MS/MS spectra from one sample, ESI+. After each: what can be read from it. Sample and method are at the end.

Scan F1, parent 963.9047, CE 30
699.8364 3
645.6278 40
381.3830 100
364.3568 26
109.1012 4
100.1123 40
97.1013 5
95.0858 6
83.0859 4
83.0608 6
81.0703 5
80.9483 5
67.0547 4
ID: By mass alone: 100.1123 C6H14N+, 95.0858 C7H11+, 83.0608 C4H7N2+. Formula: undetermined. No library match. Observed at 1215 s.

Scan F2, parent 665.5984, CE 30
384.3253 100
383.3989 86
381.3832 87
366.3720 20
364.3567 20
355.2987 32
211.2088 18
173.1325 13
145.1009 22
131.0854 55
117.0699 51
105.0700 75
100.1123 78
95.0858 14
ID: By mass alone: 131.0854 C10H11+, 105.0700 C8H9+, 100.1123 C6H14N+. Formula candidates: C44H77N2O2+ 0.16. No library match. The spectrum may be mixed. Observed at 1215 s.

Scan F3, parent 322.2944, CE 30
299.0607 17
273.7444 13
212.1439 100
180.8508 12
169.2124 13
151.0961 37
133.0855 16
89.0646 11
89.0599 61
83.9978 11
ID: Composition C17H40NO4+; not identified further. A better scan would help confirm this. Much of the strong signal is not assigned to this ion. Observed at 1215 s.

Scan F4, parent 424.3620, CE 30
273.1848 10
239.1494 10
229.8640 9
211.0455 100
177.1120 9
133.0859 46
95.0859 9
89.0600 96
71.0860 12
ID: Best ion formula, uncertain: C22H50NO6+. A better scan would help confirm this. Observed at 1216 s.

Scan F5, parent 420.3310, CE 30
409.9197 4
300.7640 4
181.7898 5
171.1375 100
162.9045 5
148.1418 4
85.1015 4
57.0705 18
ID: [M+NH4]+ of C22H42O6; probably Triethylene glycol bis(2-ethylhexanoate), CCCCC(CC)C(=O)OCCOCCOCCOC(=O)C(CC)CCCC or a near isomer. Observed at 1216 s.
Ranked candidates for C22H42O6 [M+NH4]+: Triethylene glycol bis(2-ethylhexanoate), CCCCC(CC)C(=O)OCCOCCOCCOC(=O)C(CC)CCCC (0.38); something else (0.62)

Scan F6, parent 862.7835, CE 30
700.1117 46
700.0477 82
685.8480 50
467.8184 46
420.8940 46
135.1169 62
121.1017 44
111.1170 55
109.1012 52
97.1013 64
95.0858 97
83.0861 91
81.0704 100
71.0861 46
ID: Fragments: 95.0858 C7H11+, 83.0861 C6H11+, 81.0704 C6H9+. Ion C54H104NO6+, likely [M+NH4]+ of C54H100O6; structure open. Observed at 1216 s.

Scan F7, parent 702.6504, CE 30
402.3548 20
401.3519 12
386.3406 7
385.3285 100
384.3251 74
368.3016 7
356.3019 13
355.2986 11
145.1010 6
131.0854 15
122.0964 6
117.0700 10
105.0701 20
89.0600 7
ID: By mass alone: 131.0854 C10H11+, 117.0700 C9H9+, 105.0701 C8H9+. Formula: undetermined. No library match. The spectrum may be mixed. Observed at 1216 s.

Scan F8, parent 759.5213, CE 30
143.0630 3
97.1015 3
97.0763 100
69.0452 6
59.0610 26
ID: By mass alone: 97.0763 C5H9N2+, 69.0452 C3H5N2+. Formula: undetermined. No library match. Observed at 1216 s.

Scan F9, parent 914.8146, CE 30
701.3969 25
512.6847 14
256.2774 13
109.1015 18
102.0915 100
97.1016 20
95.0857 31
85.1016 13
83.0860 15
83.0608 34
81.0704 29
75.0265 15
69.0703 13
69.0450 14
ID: Best ion formula, uncertain: C58H108NO6+. Observed at 1217 s.

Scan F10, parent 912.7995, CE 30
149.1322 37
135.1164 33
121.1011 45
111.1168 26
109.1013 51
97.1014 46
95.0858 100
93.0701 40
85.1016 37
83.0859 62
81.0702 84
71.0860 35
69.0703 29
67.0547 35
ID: Fragments: 95.0858 C7H11+, 81.0702 C6H9+. Best ion formula, uncertain: C58H106NO6+. Observed at 1217 s.

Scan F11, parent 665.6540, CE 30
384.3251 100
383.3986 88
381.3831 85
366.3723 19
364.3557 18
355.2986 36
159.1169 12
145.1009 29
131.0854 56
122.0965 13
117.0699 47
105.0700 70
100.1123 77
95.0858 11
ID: Ion C42H85N2O3+, likely [M+H]+ of C42H84N2O3; structure open. Observed at 1217 s.
Ranked candidates for C42H84N2O3 [M+H]+: CCCCCCCCCCCCCCCCCC(=O)NCCCCCCNC(=O)CCCCCCCCCCC(O)CCCCCC (in silico) (0.11); something else (0.89)

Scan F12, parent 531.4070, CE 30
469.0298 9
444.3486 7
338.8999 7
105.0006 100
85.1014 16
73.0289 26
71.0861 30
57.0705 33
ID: [M+H]+ of C30H58O5S; probably CCCCCCCCCCCCOC(=O)CCSCCC(=O)OCCCCCCC(O)CCCCC or a near isomer. Likely class: Carboxylic acids and derivatives. Observed at 1217 s.
Ranked candidates for C30H58O5S [M+H]+: Didodecyl 3,3'-sulphinylbispropionate, CCCCCCCCCCCCOC(=O)CC[S+]([O-])CCC(=O)OCCCCCCCCCCCC (0.30); CCCCCCCCCCCCOC(=O)CCSCCC(=O)OCCCCCCC(O)CCCCC (0.05); CCCCCCCCCCCCOC(=O)CCSCC(O)C(=O)OCCCCCCCCCCCC (0.04); CC(C)CCCCCCCCCOC(=O)CC[S+]([O-])CCC(=O)OCCCCCCCCCC(C)C (in silico) (0.03); CCCCCCCCCCCCOC(=O)CCSCCC(=O)OCCCCCCCCCCCCO (in silico) (0.03); something else (0.55)

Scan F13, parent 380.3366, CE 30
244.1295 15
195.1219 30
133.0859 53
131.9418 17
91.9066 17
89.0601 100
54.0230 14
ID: Best ion formula, uncertain: C20H46NO5+. This spectrum alone may not be enough to confirm it. Observed at 1218 s.
Ranked candidates for C20H42O5 [M+NH4]+: 3,6,9,12-Tetraoxatetracosan-1-ol, CCCCCCCCCCCCOCCOCCOCCOCCO (0.07); 2-[2-[2-(2-dodecan-2-yloxyethoxy)ethoxy]ethoxy]ethanol, CCCCCCCCCCC(C)OCCOCCOCCOCCO (0.03); something else (0.90)

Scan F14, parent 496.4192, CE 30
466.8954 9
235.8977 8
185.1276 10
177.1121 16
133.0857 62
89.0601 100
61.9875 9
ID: Tentatively 3,6,9,12,15,18-Hexaoxadotriacontan-1-ol, CCCCCCCCCCCCCCOCCOCCOCCOCCOCCOCCO or a related isomer (C26H54O7, [M+NH4]+). Observed at 1218 s.
Ranked candidates for C26H54O7 [M+NH4]+: 3,6,9,12,15,18-Hexaoxadotriacontan-1-ol, CCCCCCCCCCCCCCOCCOCCOCCOCCOCCOCCO (0.28); something else (0.72)

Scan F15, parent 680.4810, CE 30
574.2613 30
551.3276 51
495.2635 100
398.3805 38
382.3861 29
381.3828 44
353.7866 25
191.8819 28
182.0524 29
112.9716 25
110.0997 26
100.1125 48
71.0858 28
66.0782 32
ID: Best ion formula, uncertain: C42H67NO4P+. This ion alone may not settle the call. Observed at 1219 s.

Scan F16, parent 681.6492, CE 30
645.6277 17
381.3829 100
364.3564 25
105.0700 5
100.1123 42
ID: Fragments: 105.0700 C8H9+, 100.1123 C6H14N+. Composition C42H85N2O4+; not identified further. Observed at 1219 s.

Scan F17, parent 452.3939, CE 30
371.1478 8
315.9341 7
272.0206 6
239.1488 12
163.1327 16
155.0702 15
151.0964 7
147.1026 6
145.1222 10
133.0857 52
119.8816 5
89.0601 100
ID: Main product ions: 239.1488 C10H23O6+, 163.1327 C8H19O3+, 155.0702 C8H11O3+, 145.1222 C8H17O2+. Ion C24H54NO6+, likely [M+NH4]+ of C24H50O6; structure open. Observed at 1219 s.
Ranked candidates for C24H50O6 [M+NH4]+: CCCCCCCCCCCCCCOCCOCCOCCOCCOCCO (0.16); CCCCCCCCCCOCCOCCOCCOCCOCCOCCCC (0.09); something else (0.75)

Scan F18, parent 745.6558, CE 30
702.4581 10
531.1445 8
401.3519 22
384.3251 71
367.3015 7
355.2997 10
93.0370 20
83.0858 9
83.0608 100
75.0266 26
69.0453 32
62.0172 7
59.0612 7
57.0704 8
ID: By mass alone: 83.0858 C6H11+, 83.0608 C4H7N2+, 57.0704 C4H9+. Formula: undetermined. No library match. Observed at 1219 s.

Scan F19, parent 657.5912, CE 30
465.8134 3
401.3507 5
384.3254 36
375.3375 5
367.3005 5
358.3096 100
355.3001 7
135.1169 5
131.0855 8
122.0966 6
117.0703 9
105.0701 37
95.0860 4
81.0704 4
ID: Fragments: 384.3254 C26H42NO+, 117.0703 C9H9+, 105.0701 C8H9+. Best ion formula, uncertain: C42H77N2O3+. Observed at 1219 s.

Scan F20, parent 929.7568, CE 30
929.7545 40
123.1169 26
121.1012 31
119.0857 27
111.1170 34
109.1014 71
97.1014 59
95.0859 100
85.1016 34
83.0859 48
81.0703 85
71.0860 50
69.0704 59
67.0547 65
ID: Best ion formula, uncertain: C59H102NaO6+. The spectrum may be mixed. Observed at 1219 s.

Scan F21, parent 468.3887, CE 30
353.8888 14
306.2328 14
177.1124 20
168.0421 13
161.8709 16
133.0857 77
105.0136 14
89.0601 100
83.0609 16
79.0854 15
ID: Tentatively Hexaethylene glycol monododecyl ether, CCCCCCCCCCCCOCCOCCOCCOCCOCCOCCO or a related isomer (C24H50O7, [M+NH4]+). Observed at 1220 s.
Ranked candidates for C24H50O7 [M+NH4]+: Hexaethylene glycol monododecyl ether, CCCCCCCCCCCCOCCOCCOCCOCCOCCOCCO (0.27); something else (0.73)

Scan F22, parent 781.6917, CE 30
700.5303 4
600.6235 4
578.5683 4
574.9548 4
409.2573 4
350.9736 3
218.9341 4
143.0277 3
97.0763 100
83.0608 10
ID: By mass alone: 97.0763 C5H9N2+, 83.0608 C4H7N2+. Formula: undetermined. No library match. Observed at 1220 s.

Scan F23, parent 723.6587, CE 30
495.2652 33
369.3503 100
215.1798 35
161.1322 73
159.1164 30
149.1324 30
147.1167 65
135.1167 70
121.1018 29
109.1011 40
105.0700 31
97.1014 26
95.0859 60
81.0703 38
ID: By mass alone: 161.1322 C12H17+, 147.1167 C11H15+, 135.1167 C10H15+. Formula: undetermined. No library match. The spectrum may be mixed. Observed at 1220 s.

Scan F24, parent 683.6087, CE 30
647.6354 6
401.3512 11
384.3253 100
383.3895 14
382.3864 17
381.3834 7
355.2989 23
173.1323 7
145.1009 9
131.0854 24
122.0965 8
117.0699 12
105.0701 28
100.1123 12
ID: By mass alone: 131.0854 C10H11+, 117.0699 C9H9+, 105.0701 C8H9+. Formula: undetermined. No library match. The spectrum may be mixed. Observed at 1220 s.

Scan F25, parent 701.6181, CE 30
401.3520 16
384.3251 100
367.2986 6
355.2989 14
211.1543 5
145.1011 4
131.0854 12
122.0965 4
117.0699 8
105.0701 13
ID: Best ion formula, uncertain: C44H81N2O4+. Observed at 1220 s.

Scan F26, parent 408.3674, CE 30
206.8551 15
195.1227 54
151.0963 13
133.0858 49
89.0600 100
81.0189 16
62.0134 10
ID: Tentatively 2-[2-[2-(2-tetradecoxyethoxy)ethoxy]ethoxy]ethanol, CCCCCCCCCCCCCCOCCOCCOCCOCCO or a related isomer (C22H46O5, [M+NH4]+). Likely class: Organooxygen compounds. Observed at 1220 s.
Ranked candidates for C22H46O5 [M+NH4]+: 2-[2-[2-(2-tetradecoxyethoxy)ethoxy]ethoxy]ethanol, CCCCCCCCCCCCCCOCCOCCOCCOCCO (0.37); something else (0.63)

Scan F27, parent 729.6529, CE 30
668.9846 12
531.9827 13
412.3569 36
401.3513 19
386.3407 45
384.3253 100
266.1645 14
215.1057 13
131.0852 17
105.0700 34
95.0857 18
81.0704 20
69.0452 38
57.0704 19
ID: By mass alone: 105.0700 C8H9+, 81.0704 C6H9+, 69.0452 C3H5N2+. Formula: undetermined. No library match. Observed at 1221 s.

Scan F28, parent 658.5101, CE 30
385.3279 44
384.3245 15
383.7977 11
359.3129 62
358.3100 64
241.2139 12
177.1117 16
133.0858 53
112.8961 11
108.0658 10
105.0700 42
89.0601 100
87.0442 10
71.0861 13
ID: Best ion formula, uncertain: C33H72NO11+. This spectrum alone may not be enough to confirm it. The spectrum may be mixed. Observed at 1221 s.

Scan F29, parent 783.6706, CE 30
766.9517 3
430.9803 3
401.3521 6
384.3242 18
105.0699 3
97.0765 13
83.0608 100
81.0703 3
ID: By mass alone: 97.0765 C5H9N2+, 83.0608 C4H7N2+. Formula: undetermined. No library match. Observed at 1221 s.

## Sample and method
Acquired on: Thermo Q Exactive HF-X Orbitrap
Method: reversed phase C30, polarity switching
Run type: pooled QC
Run details: sample source: Plasma VLDL Fraction; chromatography: Reversed phase; Thermo Accucore C30 (150 x 2.1 mm, 2.6 µm); sec fraction: QC Pool; material: Blood (plasma)
Project: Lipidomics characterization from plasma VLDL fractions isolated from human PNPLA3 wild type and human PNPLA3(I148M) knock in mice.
